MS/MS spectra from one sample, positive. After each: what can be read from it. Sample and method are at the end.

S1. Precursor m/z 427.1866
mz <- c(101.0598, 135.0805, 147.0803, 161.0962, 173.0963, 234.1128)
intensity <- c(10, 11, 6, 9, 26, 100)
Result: [M+H]+ of C23H26N2O6; best candidate, uncertain: CC(C)(c1ccc(OCC2CNC(=O)O2)cc1)c1ccc(OCC2CNC(=O)O2)cc1. Elutes at 8.1 min.
Fragment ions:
m/z 234.1128 C13H16NO3+ loss of C10H11NO3
m/z 173.0963 C12H13O+
m/z 161.0962 C11H13O+
m/z 147.0803 C10H11O+
m/z 135.0805 C9H11O+
m/z 101.0598 C5H9O2+
Candidates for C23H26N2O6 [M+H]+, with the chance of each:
CC(C)(c1ccc(OCC2CNC(=O)O2)cc1)c1ccc(OCC2CNC(=O)O2)cc1 (0.53)
other (0.47)

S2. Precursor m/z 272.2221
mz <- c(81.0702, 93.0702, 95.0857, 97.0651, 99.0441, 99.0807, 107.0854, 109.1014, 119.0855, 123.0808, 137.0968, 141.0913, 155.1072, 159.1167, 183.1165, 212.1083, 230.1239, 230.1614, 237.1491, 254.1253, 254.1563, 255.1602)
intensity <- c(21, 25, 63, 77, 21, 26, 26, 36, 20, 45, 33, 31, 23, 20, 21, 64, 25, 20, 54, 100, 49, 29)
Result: Ion formula C15H30NO3+; adduct and structure open. Elutes at 8.2 min.
Fragment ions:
m/z 159.1167 C12H15+ loss of C3H15NO3
m/z 155.1072 C9H15O2+ loss of C6H15NO
m/z 141.0913 C8H13O2+ loss of C7H17NO
m/z 137.0968 C9H13O+ loss of C6H17NO2
m/z 123.0808 C8H11O+ loss of C7H19NO2
m/z 119.0855 C9H11+ loss of C6H19NO3
m/z 109.1014 C8H13+ loss of C7H17NO3
m/z 107.0854 C8H11+ loss of C7H19NO3
m/z 99.0807 C6H11O+ loss of C9H19NO2
m/z 99.0441 C5H7O2+ loss of C10H23NO
m/z 97.0651 C6H9O+ loss of C9H21NO2
m/z 95.0857 C7H11+ loss of C8H19NO3
m/z 93.0702 C7H9+ loss of C8H21NO3
m/z 81.0702 C6H9+ loss of C9H21NO3

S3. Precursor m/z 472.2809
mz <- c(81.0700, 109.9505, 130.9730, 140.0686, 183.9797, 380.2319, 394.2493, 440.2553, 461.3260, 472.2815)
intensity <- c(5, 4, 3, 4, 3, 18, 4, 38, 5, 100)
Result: Likely formula C26H37N3O5 ([M+H]+, ion C26H38N3O5+). Elutes at 8.4 min.
Fragment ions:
m/z 472.2815 C26H38N3O5+ precursor
m/z 440.2553 C25H34N3O4+ loss of CH4O
m/z 394.2493 C24H32N3O2+ loss of C2H6O3
m/z 380.2319 C20H32N2O5+•
m/z 81.0700 C6H9+

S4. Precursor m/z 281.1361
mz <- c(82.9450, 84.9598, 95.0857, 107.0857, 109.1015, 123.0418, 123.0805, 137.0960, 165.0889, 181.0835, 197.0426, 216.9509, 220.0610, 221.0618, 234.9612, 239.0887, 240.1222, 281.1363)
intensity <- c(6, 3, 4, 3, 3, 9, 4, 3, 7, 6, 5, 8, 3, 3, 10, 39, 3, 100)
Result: Best ion formula, uncertain: C13H22NaO5+. This scan alone may not settle the call. Elutes at 8.8 min.
Fragment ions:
m/z 281.1363 C13H22NaO5+ precursor
m/z 239.0887 C10H16NaO5+ loss of C3H6
m/z 197.0426 C7H10NaO5+ loss of C6H12
m/z 181.0835 C8H14NaO3+ loss of C5H8O2
m/z 165.0889 C8H14NaO2+ loss of C5H8O3
m/z 137.0960 C9H13O+ loss of C4H9NaO4
m/z 123.0805 C8H11O+ loss of C5H11NaO4
m/z 123.0418 C5H8NaO2+ loss of C8H14O3
m/z 109.1015 C8H13+ loss of C5H9NaO5
m/z 107.0857 C8H11+ loss of C5H11NaO5
m/z 95.0857 C7H11+ loss of C6H11NaO5

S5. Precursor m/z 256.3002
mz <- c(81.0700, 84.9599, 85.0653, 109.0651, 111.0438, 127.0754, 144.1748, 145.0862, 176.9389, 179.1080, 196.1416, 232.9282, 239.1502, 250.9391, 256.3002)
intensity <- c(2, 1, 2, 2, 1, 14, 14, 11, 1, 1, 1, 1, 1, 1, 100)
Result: Best ion formula, uncertain: C17H38N+. Elutes at 9.5 min.

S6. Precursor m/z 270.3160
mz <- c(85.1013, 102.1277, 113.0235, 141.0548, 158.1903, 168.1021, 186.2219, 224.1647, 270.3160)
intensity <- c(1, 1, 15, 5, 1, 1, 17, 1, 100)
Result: Ion formula C18H40N+; adduct and structure open. Elutes at 9.8 min.

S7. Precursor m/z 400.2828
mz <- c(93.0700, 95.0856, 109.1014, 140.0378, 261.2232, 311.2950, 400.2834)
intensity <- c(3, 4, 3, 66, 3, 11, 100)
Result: Best ion formula, uncertain: C23H39NNaO3+. This ion alone may not settle the call. Elutes at 10.1 min.

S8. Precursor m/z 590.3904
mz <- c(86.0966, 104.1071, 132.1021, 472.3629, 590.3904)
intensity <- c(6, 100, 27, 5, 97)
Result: By mass alone: 132.1021 C6H14NO2+, 104.1071 C5H14NO+, 86.0966 C5H12N+. Candidate ion formulas, none certain: C30H56NO10+, score 0.83. Elutes at 10.4 min.

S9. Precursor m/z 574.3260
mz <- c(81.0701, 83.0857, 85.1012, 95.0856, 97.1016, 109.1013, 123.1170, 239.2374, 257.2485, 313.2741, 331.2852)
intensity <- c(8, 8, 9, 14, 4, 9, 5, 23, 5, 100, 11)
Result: A weak lead: SQMG 16:0, C25H48O11S, [M+NH4]+. Elutes at 10.6 min.
Fragment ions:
m/z 331.2852 C19H39O4+
m/z 313.2741 C19H37O3+
m/z 257.2485 C16H33O2+
m/z 239.2374 C16H31O+
m/z 123.1170 C9H15+
m/z 109.1013 C8H13+
m/z 97.1016 C7H13+
m/z 95.0856 C7H11+
m/z 85.1012 C6H13+
m/z 83.0857 C6H11+
m/z 81.0701 C6H9+

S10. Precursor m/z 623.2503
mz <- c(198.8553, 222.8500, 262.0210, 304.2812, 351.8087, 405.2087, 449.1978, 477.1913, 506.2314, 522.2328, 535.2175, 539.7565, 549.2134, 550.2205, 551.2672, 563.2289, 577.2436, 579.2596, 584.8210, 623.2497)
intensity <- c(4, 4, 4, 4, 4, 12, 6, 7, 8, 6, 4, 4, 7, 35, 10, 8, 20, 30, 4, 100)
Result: Likely formula C35H34N4O7 ([M+H]+, ion C35H35N4O7+). Class: Tetrapyrroles and derivatives. Elutes at 10.6 min.
Fragment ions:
m/z 623.2497 C35H35N4O7+ precursor
m/z 579.2596 C34H35N4O5+ loss of CO2
m/z 577.2436 C34H33N4O5+ loss of CH2O2
m/z 563.2289 C33H31N4O5+ loss of C2H4O2
m/z 551.2672 C33H35N4O4+ loss of C2O3
m/z 550.2205 C32H30N4O5+•
m/z 549.2134 C32H29N4O5+ loss of C3H6O2
m/z 535.2175 C28H31N4O7+ loss of C7H4
m/z 405.2087 C27H25N4+

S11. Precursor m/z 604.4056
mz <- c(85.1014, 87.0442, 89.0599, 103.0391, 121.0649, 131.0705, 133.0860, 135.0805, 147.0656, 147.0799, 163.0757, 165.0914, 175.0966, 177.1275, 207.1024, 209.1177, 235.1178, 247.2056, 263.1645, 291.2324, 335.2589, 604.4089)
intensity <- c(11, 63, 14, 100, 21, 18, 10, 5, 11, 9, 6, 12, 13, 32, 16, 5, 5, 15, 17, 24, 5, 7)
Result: Tentatively CCCCCCCCCc1ccc(OCCOCCOCCOCCOCCOCCOCCOCC(=O)O)cc1 or a related isomer (C31H54O10, [M+NH4]+). Class: Phenol ethers. Elutes at 10.6 min.
Fragment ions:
m/z 604.4089 C31H58NO10+ precursor
m/z 335.2589 C21H35O3+
m/z 291.2324 C19H31O2+
m/z 263.1645 C16H23O3+
m/z 247.2056 C17H27O+
m/z 235.1178 C10H19O6+
m/z 209.1177 C12H17O3+
m/z 207.1024 C12H15O3+
m/z 177.1275 C12H17O+
m/z 175.0966 C8H15O4+
m/z 165.0914 C10H13O2+
m/z 163.0757 C10H11O2+
m/z 147.0799 C10H11O+
m/z 147.0656 C6H11O4+
m/z 135.0805 C9H11O+
m/z 133.0860 C6H13O3+
m/z 131.0705 C6H11O3+
m/z 121.0649 C8H9O+
m/z 103.0391 C4H7O3+
m/z 89.0599 C4H9O2+
m/z 87.0442 C4H7O2+
m/z 85.1014 C6H13+
Candidates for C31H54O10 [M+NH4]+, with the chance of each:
CCCCCCCCCc1ccc(OCCOCCOCCOCCOCCOCCOCCOCC(=O)O)cc1 (0.39)
CCC(C)CCC(CC)c1ccc(OCCOCCOCCOCCOCCOCCOCCOCC(=O)O)cc1 (0.05)
CCCCCCC(C)(C)c1ccc(OCCOCCOCCOCCOCCOCCOCCOCC(=O)O)cc1 (in silico) (0.03)
other (0.53)

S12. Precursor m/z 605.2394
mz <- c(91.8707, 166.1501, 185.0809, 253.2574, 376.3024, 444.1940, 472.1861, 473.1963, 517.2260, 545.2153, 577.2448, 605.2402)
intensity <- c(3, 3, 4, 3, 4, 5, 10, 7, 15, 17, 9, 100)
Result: Best ion formula, uncertain: C34H37O10+. Elutes at 11.1 min.

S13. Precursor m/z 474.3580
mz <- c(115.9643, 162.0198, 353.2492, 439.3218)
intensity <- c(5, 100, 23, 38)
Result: Best ion formula, uncertain: C29H48NO4+. Elutes at 11.2 min.

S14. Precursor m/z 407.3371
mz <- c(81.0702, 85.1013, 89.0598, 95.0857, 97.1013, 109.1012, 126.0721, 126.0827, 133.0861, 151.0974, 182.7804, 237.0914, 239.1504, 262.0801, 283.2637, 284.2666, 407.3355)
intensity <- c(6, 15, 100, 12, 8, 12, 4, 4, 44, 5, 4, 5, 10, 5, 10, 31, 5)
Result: Tentatively Laureth-5, CCCCCCCCCCCCOCCOCCOCCOCCOCCO or a related isomer (C22H46O6, [M+H]+). Class: Organooxygen compounds. Elutes at 11.5 min.
Fragment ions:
m/z 407.3355 C22H47O6+ precursor
m/z 151.0974 C6H15O4+
m/z 109.1012 C8H13+
m/z 97.1013 C7H13+
m/z 95.0857 C7H11+
m/z 85.1013 C6H13+
m/z 81.0702 C6H9+
Candidates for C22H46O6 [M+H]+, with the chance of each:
Laureth-5, CCCCCCCCCCCCOCCOCCOCCOCCOCCO (0.31)
CCCCCCCCC(C)CCOCCOCCOCCOCCOCCO (0.04)
CCCCCCCCCC(C)COCCOCCOCCOCCOCCO (0.03)
other (0.62)

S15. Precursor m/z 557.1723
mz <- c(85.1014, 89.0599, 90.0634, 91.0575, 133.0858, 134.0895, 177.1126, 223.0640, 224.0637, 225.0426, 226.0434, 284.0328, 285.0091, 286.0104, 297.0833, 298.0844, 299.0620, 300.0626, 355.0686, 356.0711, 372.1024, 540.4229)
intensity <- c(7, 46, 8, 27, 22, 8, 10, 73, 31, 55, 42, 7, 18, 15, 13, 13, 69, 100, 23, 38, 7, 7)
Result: By mass alone: 133.0858 C6H13O3+, 89.0599 C4H9O2+, 85.1014 C6H13+. Elutes at 11.6 min.

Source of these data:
Source given for the study: environmental samples
Instrument: Q Exactive
Study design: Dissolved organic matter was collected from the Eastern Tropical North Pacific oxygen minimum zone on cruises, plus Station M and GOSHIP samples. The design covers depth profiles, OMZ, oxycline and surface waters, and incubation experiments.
Extract: solid phase extraction (PPL), methanol
Method: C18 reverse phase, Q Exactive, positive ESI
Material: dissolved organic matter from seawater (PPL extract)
Title: Lab ETNP 2017 and 2018
Tags: DOM, marine metabolomes
